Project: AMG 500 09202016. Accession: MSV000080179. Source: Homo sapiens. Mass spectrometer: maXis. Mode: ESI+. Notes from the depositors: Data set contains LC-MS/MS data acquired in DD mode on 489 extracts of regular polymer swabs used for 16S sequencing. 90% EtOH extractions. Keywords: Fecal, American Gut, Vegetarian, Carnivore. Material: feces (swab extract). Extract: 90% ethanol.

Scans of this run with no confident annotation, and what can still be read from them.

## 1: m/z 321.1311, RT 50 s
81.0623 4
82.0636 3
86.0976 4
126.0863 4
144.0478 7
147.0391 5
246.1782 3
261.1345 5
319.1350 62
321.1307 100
Best ion formula, uncertain: C12H26KO7+. Another ion of the same compound would help confirm this.

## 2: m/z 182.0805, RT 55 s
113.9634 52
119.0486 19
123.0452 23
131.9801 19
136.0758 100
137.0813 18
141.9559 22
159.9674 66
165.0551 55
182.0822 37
[M+H]+ of C9H11NO3, probably Tyrosine, NC(Cc1ccc(O)cc1)C(=O)O.

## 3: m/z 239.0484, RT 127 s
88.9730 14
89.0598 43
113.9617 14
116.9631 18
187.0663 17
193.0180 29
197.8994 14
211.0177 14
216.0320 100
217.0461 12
Mass differences fit C2H4 to 211.0177.

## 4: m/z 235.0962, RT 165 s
109.0981 12
131.0497 13 C9H7O+
134.0723 7
149.0117 7
151.0410 11
152.1086 7
176.0473 6
191.0708 86 C11H11O3+ loss of C2H4O
219.0706 9
235.0960 100 C13H15O4+ precursor
Ion C13H15O4+, likely [M+H]+ of C13H14O4; structure open.
Ranked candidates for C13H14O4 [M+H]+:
  7-hydroxy-2-[(2S)-2-hydroxypropyl]-5-methylchromen-4-one, Cc1cc(O)cc2oc(CC(C)O)cc(=O)c12 0.22
  5,6-dimethoxy-2,2-dimethylindene-1,3-dione, COc1cc2c(cc1OC)C(=O)C(C)(C)C2=O 0.07
  5-Hydroxy-2-(2-hydroxypropyl)-7-methyl-4H-chromen-4-one, Cc1cc(O)c2c(=O)cc(CC(C)O)oc2c1 0.05
  none of these 0.66

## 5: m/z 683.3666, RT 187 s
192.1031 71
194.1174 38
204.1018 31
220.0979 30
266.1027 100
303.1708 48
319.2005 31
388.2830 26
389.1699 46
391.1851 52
Not annotated.

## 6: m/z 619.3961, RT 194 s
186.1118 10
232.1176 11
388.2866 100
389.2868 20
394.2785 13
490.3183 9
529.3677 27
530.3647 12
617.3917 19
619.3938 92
No confident match or formula.

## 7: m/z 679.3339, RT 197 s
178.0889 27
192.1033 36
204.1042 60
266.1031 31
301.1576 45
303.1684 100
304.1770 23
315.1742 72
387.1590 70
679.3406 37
No annotation.

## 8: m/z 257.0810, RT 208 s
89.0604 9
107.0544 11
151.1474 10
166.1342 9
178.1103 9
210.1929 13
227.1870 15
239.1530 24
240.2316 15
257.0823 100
Small ions: 89.0604 C4H9O2+. Commonly read as 89.0604 (polyethylene glycol unit), though other structures fit.

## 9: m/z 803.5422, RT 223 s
89.0580 7
133.0875 6
133.0967 7
171.1389 21 C10H19O2+
177.1162 7
221.1400 6
413.2679 100
414.2737 17
621.4323 7 C34H62NaO8+
703.4291 11
Best ion formula, uncertain: C48H76NaO8+.

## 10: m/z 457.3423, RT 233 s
109.0746 8
110.0850 4
127.0784 4
145.1027 4
283.2181 5 C19H27N2+
439.3315 96 C28H43N2O2+ loss of H2O
440.3363 26
441.3368 6
455.3346 4
457.3425 100 C28H45N2O3+ precursor
Best ion formula, uncertain: C28H45N2O3+. This scan alone may not settle the call.

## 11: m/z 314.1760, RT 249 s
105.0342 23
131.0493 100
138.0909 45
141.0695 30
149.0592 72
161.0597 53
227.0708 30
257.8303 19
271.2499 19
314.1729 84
Small ions: 141.0695 C11H9+.

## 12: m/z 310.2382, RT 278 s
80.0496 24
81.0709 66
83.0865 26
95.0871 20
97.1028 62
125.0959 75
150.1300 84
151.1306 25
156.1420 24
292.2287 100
Composition C18H32NO3+; not identified further. Much of the strong signal is not assigned to this ion.

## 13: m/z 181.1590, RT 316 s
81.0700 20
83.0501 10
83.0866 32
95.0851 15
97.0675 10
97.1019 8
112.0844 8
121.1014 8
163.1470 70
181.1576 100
Small ions: 121.1014 C9H13+, 97.1019 C7H13+, 95.0851 C7H11+, 83.0501 C5H7O+, 81.0700 C6H9+.

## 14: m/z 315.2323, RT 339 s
79.0533 15
81.0713 34
95.0861 39 C7H11+
109.1006 12 C8H13+
123.0449 100 C7H7O2+
124.0464 9
163.0752 40 C10H11O2+
177.0927 17
201.8794 9
212.1614 11
Ion C21H31O2+, likely [M+H]+ of C21H30O2; structure open.
Ranked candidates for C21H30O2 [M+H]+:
  5-(8,11,14-pentadecatrienyl)resorcinol, C=CCC=CCC=CCCCCCCCc1cc(O)cc(O)c1 0.07
  CC1=CCC2C(C)(C)CCCC2(C)C1Cc1cc(O)ccc1O 0.04
  none of these 0.89

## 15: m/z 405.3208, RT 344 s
95.0866 1
109.1053 1
151.0752 14 C9H11O2+
152.0815 1
191.1065 1
195.1231 1
255.2320 100 C16H31O2+
256.2353 14
257.2345 1
387.3317 1
Tentatively 2-[2-[2-(2-hydroxyethoxy)ethoxy]ethoxy]ethyl tetradecanoate, CCCCCCCCCCCCCC(=O)OCCOCCOCCOCCO or a related isomer (C22H44O6, [M+H]+). Likely class: Fatty Acyls.
Ranked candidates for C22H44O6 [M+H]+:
  2-[2-[2-(2-hydroxyethoxy)ethoxy]ethoxy]ethyl tetradecanoate, CCCCCCCCCCCCCC(=O)OCCOCCOCCOCCO 0.53
  none of these 0.47
